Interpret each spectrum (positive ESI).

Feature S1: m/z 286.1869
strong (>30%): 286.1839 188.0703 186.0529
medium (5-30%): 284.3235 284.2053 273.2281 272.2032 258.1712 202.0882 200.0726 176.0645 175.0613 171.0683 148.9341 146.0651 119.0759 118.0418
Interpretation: Probably not a sample metabolite as such: calcium adduct ion, CaC17H28N+. This scan alone may not settle the call. Eluted at 6.3 min.

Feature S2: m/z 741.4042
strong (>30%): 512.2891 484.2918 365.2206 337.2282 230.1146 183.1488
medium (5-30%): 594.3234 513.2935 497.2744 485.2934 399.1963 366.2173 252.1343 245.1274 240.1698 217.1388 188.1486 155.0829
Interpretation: Tentatively CCC(C)C(NC(=O)C1CCCN1C(=O)CNC(=O)C1CCCN1C(=O)C(N)Cc1ccccc1)C(=O)N1CCCC1C(=O)NC(CC(N)=O)C(=O)O or a related isomer (C36H52N8O9, [M+H]+). Eluted at 2.7 min.
Peak formulas, by exact mass: 155.0829 C7H11N2O2+ | 183.1488 C10H19N2O+ | 217.1388 C7H17N6O2+ | 240.1698 C12H22N3O2+ | 252.1343 C12H18N3O3+
Ranked candidates for C36H52N8O9 [M+H]+: CCC(C)C(NC(=O)C1CCCN1C(=O)CNC(=O)C1CCCN1C(=O)C(N)Cc1ccccc1)C(=O)N1CCCC1C(=O)NC(CC(N)=O)C(=O)O (0.63) | CC(C)CC(NC(=O)C1CCCN1C(=O)CNC(=O)C1CCCN1C(=O)C(N)Cc1ccccc1)C(=O)N1CCCC1C(=O)NC(CC(N)=O)C(=O)O (in silico) (0.03) | something else (0.34)

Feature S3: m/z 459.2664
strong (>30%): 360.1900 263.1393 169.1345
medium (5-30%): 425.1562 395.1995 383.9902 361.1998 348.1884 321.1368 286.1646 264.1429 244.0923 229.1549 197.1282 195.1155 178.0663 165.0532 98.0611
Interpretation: Tentative composition C24H35N4O5+. This scan alone may not settle the call. Eluted at 2.6 min.
Peak formulas, by exact mass: 98.0611 C5H8NO+ | 169.1345 C9H17N2O+ | 178.0663 C13H8N+ | 195.1155 C15H15+ | 197.1282 C10H17N2O2+ | 229.1549 C11H21N2O3+ | 244.0923 C9H14N3O5+ | 263.1393 C14H19N2O3+ | 286.1646 C14H24NO5+ | 348.1884 C18H26N3O4+ | 360.1900 C19H26N3O4+ | 395.1995 C23H27N2O4+

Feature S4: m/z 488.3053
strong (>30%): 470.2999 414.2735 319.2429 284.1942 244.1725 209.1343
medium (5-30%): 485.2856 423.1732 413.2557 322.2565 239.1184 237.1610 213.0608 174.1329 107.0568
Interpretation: Tentative composition C26H43NNaO6+. This scan alone may not settle the call. Eluted at 3.6 min.

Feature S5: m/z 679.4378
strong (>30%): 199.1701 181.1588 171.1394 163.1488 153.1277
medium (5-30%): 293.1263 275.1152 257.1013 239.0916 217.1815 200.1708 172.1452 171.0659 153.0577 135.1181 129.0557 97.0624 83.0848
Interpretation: Tentatively CCCCCCCCCC(CC(=O)O)OC(=O)CC(CCCCCCC)OC1OC(C)C(O)C(O)C1OC1OC(C)C(O)C(O)C1O or a related isomer (C34H62O13, [M+H]+). Eluted at 5.4 min.
Peak formulas, by exact mass: 83.0848 C6H11+ | 129.0557 C6H9O3+ | 135.1181 C10H15+ | 153.1277 C10H17O+ | 163.1488 C12H19+ | 171.0659 C8H11O4+ | 171.1394 C10H19O2+ | 181.1588 C12H21O+ | 199.1701 C12H23O2+ | 217.1815 C12H25O3+ | 239.0916 C12H15O5+ | 257.1013 C12H17O6+ | 275.1152 C12H19O7+ | 293.1263 C12H21O8+
Ranked candidates for C34H62O13 [M+H]+: CCCCCCCCCC(CC(=O)O)OC(=O)CC(CCCCCCC)OC1OC(C)C(O)C(O)C1OC1OC(C)C(O)C(O)C1O (0.16) | CCCCCCCCCC(CC(=O)OC(CCCCCCC)CC(=O)O)OC1OC(C)C(O)C(O)C1OC1OC(C)C(O)C(O)C1O (0.14) | CCCCCCCCCC(CC(=O)O)OC(=O)CC(CCCCCCC)OC1OC(C)C(O)C(OC2OC(C)C(O)C(O)C2O)C1O (0.04) | something else (0.66)

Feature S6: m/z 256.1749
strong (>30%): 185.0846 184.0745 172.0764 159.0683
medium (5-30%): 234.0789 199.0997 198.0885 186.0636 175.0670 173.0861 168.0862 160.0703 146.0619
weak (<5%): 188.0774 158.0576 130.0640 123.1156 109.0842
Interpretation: Probably not a sample metabolite as such: calcium adduct ion, CaC13H28O2+. Eluted at 4.2 min.

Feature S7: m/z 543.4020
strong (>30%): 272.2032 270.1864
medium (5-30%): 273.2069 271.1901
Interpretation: Tentative composition C36H51N2O2+. Eluted at 4.5 min.
Peak formulas, by exact mass: 270.1864 C18H24NO+ | 272.2032 C18H26NO+

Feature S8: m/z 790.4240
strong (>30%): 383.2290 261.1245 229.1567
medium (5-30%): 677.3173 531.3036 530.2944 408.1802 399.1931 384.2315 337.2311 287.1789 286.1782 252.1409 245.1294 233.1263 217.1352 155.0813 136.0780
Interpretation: Tentatively CCC(C)C(NC(=O)C1CCCN1C(=O)CNC(=O)C1CCCN1C(=O)C(Cc1ccccc1)NC(=O)C1CCCN1C(=O)C(N)Cc1ccc(O)cc1)C(=O)O or a related isomer (C41H55N7O9, [M+H]+). This scan alone may not settle the call. Eluted at 3.0 min.
Peak formulas, by exact mass: 155.0813 C7H11N2O2+ | 217.1352 C13H17N2O+ | 245.1294 C14H17N2O2+ | 287.1789 C22H23+ | 677.3173 C36H45N4O9+
Ranked candidates for C41H55N7O9 [M+H]+: CCC(C)C(NC(=O)C1CCCN1C(=O)CNC(=O)C1CCCN1C(=O)C(Cc1ccccc1)NC(=O)C1CCCN1C(=O)C(N)Cc1ccc(O)cc1)C(=O)O (0.60) | something else (0.40)

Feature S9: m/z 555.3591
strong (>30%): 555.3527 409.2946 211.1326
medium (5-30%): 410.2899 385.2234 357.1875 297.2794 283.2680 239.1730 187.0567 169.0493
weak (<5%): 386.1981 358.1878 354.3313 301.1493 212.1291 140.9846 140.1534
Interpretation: Tentatively CCCCCCCCCC(CC(=O)O)OC(=O)CC(CCCCCCC)OC1OC(C)C(O)C(O)C1O or a related isomer (C28H52O9, [M+Na]+). Class: Fatty Acyls. Eluted at 5.8 min.
Peak formulas, by exact mass: 169.0493 C8H9O4+ | 187.0567 C6H12NaO5+ | 297.2794 C19H37O2+ | 301.1493 C11H25O9+ | 555.3527 precursor
Ranked candidates for C28H52O9 [M+Na]+: CCCCCCCCCC(CC(=O)O)OC(=O)CC(CCCCCCC)OC1OC(C)C(O)C(O)C1O (0.41) | CCCCCCCCCC(CC(=O)OC(CCCCCCC)CC(=O)O)OC1OC(C)C(O)C(O)C1O (0.14) | something else (0.45)

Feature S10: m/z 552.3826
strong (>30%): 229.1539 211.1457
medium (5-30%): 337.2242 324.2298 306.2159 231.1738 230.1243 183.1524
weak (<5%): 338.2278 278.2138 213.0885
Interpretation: Tentative composition C28H50N5O6+. This scan alone may not settle the call. Eluted at 3.0 min.
Peak formulas, by exact mass: 229.1539 C11H21N2O3+ | 230.1243 C8H16N5O3+ | 231.1738 C16H23O+ | 278.2138 C17H28NO2+ | 324.2298 C17H30N3O3+ | 337.2242 C17H29N4O3+ | 338.2278 C14H32N3O6+
Ranked candidates for C28H49N5O6 [M+H]+: CCC(C)C(N)C(=O)N1CCCC1C(=O)NC(C(=O)N1CCCC1C(=O)NC(C(=O)O)C(C)CC)C(C)CC (in silico) (0.08) | CC(C)CC(N)C(=O)N1CCCC1C(=O)NC(CC(C)C)C(=O)N1CCCC1C(=O)NC(CC(C)C)C(=O)O (0.03) | something else (0.89)

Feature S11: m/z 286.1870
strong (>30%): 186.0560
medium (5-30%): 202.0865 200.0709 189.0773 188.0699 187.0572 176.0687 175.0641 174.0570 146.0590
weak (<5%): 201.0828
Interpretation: Probably not a sample metabolite as such: calcium adduct ion, CaC17H28N+. Eluted at 4.9 min.

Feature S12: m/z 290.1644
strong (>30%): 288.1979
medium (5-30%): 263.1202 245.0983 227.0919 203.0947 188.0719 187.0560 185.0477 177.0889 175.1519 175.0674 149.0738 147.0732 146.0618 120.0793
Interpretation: Tentative composition C14H20N5O2+. Some main peaks are unassigned, so the spectrum may be mixed. Eluted at 5.3 min.

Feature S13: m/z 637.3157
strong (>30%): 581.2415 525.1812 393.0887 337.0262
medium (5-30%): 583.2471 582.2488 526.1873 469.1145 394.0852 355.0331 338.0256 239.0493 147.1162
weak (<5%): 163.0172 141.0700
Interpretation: Tentative composition C33H51O8P2+. Eluted at 6.2 min.
Peak formulas, by exact mass: 141.0700 C11H9+ | 147.1162 C11H15+ | 393.0887 C15H23O8P2+ | 469.1145 C21H27O8P2+ | 525.1812 C25H35O8P2+ | 581.2415 C29H43O8P2+
Ranked candidates for C33H50O8P2 [M+H]+: CC(C)(C)c1ccc(OP2(=O)OCC3(CO2)COP(=O)(Oc2ccc(C(C)(C)C)cc2C(C)(C)C)OC3)c(C(C)(C)C)c1 (0.47) | something else (0.53)

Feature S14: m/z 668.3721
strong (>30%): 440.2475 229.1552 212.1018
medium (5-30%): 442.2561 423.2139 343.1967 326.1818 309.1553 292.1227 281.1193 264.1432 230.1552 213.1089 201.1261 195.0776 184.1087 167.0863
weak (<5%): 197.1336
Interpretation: Tentative composition C29H50N9O9+. Eluted at 2.6 min.
Peak formulas, by exact mass: 167.0863 C13H11+ | 184.1087 C8H14N3O2+ | 195.0776 C9H11N2O3+ | 201.1261 C14H17O+ | 229.1552 C11H21N2O3+ | 230.1552 C15H20NO+

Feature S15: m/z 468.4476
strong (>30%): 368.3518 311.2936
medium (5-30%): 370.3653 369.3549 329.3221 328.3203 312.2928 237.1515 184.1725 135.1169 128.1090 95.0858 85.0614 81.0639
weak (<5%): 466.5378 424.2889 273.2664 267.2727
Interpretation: Tentatively CCCCCCCCCCCCCCCCCC(=O)OCCN1C(C)(C)CC(O)CC1(C)C or a related isomer (C29H57NO3, [M+H]+). This scan alone may not settle the call. Eluted at 6.5 min.
Peak formulas, by exact mass: 95.0858 C7H11+ | 135.1169 C10H15+ | 311.2936 C20H39O2+ | 312.2928 C19H38NO2+ | 328.3203 C20H42NO2+ | 368.3518 C23H46NO2+ | 370.3653 C23H48NO2+
Ranked candidates for C29H57NO3 [M+H]+: CCCCCCCCCCCCCCCCCC(=O)OCCN1C(C)(C)CC(O)CC1(C)C (0.58) | something else (0.42)

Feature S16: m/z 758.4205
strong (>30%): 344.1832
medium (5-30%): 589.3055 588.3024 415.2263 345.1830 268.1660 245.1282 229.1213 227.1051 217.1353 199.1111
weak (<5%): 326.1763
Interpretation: Likely formula C37H55N7O10 ([M+H]+, ion C37H56N7O10+). Eluted at 2.8 min.
Peak formulas, by exact mass: 199.1111 C14H15O+ | 217.1353 C13H17N2O+ | 245.1282 C14H17N2O2+ | 268.1660 C13H22N3O3+
Ranked candidates for C37H55N7O10 [M+H]+: CC(NC(=O)C(N)C(C)C)C(=O)N1CCCC1C(=O)NC(Cc1ccccc1)C(=O)N1CCCC1C(=O)NC(CCC(=O)O)C(=O)NC(C(=O)O)C(C)C (in silico) (0.22) | something else (0.78)

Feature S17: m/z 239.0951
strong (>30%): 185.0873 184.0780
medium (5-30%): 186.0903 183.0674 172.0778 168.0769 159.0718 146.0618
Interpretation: Probably not a sample metabolite as such: calcium adduct ion, CaC9H17N3O2+. This scan alone may not settle the call. Eluted at 3.9 min.

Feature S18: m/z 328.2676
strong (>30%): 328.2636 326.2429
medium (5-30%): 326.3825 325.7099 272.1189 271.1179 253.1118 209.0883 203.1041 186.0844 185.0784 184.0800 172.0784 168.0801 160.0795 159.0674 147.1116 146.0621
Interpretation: Tentative composition C22H34NO+. This scan alone may not settle the call. Eluted at 5.6 min.

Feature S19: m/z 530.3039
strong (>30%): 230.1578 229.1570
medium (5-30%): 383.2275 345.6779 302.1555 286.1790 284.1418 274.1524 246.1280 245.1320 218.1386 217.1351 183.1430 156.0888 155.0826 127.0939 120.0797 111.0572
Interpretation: Tentatively CCC(C)C(NC(=O)C1CCCN1C(=O)CNC(=O)C1CCCN1C(=O)C(N)Cc1ccccc1)C(=O)O or a related isomer (C27H39N5O6, [M+H]+). Class: Polypeptides. This scan alone may not settle the call. Eluted at 2.6 min.
Peak formulas, by exact mass: 120.0797 C8H10N+ | 155.0826 C7H11N2O2+ | 156.0888 C5H10N5O+ | 217.1351 C13H17N2O+ | 245.1320 C19H17+ | 246.1280 C18H16N+ | 383.2275 C18H31N4O5+
Ranked candidates for C27H39N5O6 [M+H]+: CCC(C)C(NC(=O)C1CCCN1C(=O)CNC(=O)C1CCCN1C(=O)C(N)Cc1ccccc1)C(=O)O (0.33) | CC(C)CC(NC(=O)C1CCCN1C(=O)CNC(=O)C1CCCN1C(=O)C(N)Cc1ccccc1)C(=O)O (in silico) (0.07) | CCC(C)C(NC(=O)C1CCCN1C(=O)C(Cc1ccccc1)NC(=O)C1CCCN1C(=O)CN)C(=O)O (0.03) | something else (0.57)

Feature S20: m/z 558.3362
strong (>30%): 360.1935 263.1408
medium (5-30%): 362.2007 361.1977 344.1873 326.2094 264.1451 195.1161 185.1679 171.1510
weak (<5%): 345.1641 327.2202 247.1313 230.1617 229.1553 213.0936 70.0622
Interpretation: [M+H]+ of C29H43N5O6; probably CC(C)C(N)C(=O)NC(C(=O)N1CCCC1C(=O)N1CCCC1C(=O)NC(Cc1ccccc1)C(=O)O)C(C)C or a near isomer. Class: Polypeptides. Eluted at 2.6 min.
Peak formulas, by exact mass: 171.1510 C9H19N2O+ | 195.1161 C15H15+ | 229.1553 C11H21N2O3+ | 230.1617 C9H20N5O2+ | 344.1873 C20H26NO4+ | 360.1935 C19H26N3O4+
Ranked candidates for C29H43N5O6 [M+H]+: CC(C)C(N)C(=O)NC(C(=O)N1CCCC1C(=O)N1CCCC1C(=O)NC(Cc1ccccc1)C(=O)O)C(C)C (0.76) | something else (0.24)

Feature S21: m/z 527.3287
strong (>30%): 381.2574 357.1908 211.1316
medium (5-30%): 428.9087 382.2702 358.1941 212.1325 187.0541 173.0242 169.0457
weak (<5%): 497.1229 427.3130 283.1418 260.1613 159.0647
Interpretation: [M+Na]+ of C26H48O9; probably Rha-C10-C10, CCCCCCCC(CC(=O)O)OC(=O)CC(CCCCCCC)OC1OC(C)C(O)C(O)C1O or a near isomer. Class: Fatty Acyls. Eluted at 5.3 min.
Peak formulas, by exact mass: 159.0647 C7H11O4+ | 169.0457 C6H10NaO4+ | 283.1418 C11H23O8+ | 381.2574 C20H38NaO5+
Ranked candidates for C26H48O9 [M+Na]+: Rha-C10-C10, CCCCCCCC(CC(=O)O)OC(=O)CC(CCCCCCC)OC1OC(C)C(O)C(O)C1O (0.78) | something else (0.22)

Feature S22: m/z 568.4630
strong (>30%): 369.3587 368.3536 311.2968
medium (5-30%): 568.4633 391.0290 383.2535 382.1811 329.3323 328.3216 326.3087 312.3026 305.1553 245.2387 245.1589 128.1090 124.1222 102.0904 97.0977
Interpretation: Likely formula C33H61NO6 ([M+H]+, ion C33H62NO6+). Eluted at 6.4 min.
Peak formulas, by exact mass: 102.0904 C5H12NO+ | 311.2968 C20H39O2+ | 326.3087 C20H40NO2+ | 328.3216 C20H42NO2+ | 368.3536 C23H46NO2+ | 568.4633 precursor
Ranked candidates for C33H61NO6 [M+H]+: CCCCCCCCCCCCCCCCCC(=O)OCCN1C(C)(C)CC(OC(=O)CCC(=O)O)CC1(C)C (in silico) (0.22) | something else (0.78)

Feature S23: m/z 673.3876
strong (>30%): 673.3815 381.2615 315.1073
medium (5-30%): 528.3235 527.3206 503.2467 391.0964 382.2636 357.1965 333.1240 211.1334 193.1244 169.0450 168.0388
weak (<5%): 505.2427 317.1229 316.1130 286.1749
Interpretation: Tentatively Rha-Rha-C10-C10, CCCCCCCC(CC(=O)O)OC(=O)CC(CCCCCCC)OC1OC(C)C(O)C(O)C1OC1OC(C)C(O)C(O)C1O or a related isomer (C32H58O13, [M+Na]+). Class: Fatty Acyls. Eluted at 4.9 min.
Peak formulas, by exact mass: 193.1244 C12H17O2+ | 211.1334 C12H19O3+ | 673.3815 precursor
Ranked candidates for C32H58O13 [M+Na]+: Rha-Rha-C10-C10, CCCCCCCC(CC(=O)O)OC(=O)CC(CCCCCCC)OC1OC(C)C(O)C(O)C1OC1OC(C)C(O)C(O)C1O (0.62) | CCCCCCCC(CC(=O)O)OC(=O)CC(CCCCCCC)OC1OC(C)C(O)C(OC2OC(C)C(O)C(O)C2O)C1O (0.06) | CCCCCCCC(CC(=O)O)OC(=O)CC(CCCCCCC)OC1(OC2OC(C)C(O)C(O)C2O)COC(C)C(O)C1O (0.05) | CCCCCC(C)C(CC(=O)O)OC(=O)CC(OC1OC(C)C(O)C(O)C1OC1OC(C)C(O)C(O)C1O)C(C)CCCCC (0.04) | something else (0.23)

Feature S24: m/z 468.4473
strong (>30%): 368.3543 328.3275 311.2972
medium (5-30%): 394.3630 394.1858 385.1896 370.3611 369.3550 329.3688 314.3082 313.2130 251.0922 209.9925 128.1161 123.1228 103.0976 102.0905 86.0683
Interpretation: Tentative composition C29H58NO3+. This scan alone may not settle the call. Eluted at 6.0 min.
Peak formulas, by exact mass: 102.0905 C5H12NO+ | 311.2972 C20H39O2+ | 314.3082 C19H40NO2+ | 368.3543 C23H46NO2+
Ranked candidates for C29H57NO3 [M+H]+: CCCCCCCCCCCCCCCCCC(=O)OCCN1C(C)(C)CC(O)CC1(C)C (0.39) | something else (0.61)

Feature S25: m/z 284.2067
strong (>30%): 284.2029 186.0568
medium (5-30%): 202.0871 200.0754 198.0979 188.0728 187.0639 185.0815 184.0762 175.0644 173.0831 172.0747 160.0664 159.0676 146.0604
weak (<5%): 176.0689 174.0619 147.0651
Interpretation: Probably not a sample metabolite as such: calcium adduct ion, CaC15H32O2+. This scan alone may not settle the call. Eluted at 4.8 min.

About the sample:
Species: Pseudomonas aeruginosa
Mass spectrometer: microTOF LC
This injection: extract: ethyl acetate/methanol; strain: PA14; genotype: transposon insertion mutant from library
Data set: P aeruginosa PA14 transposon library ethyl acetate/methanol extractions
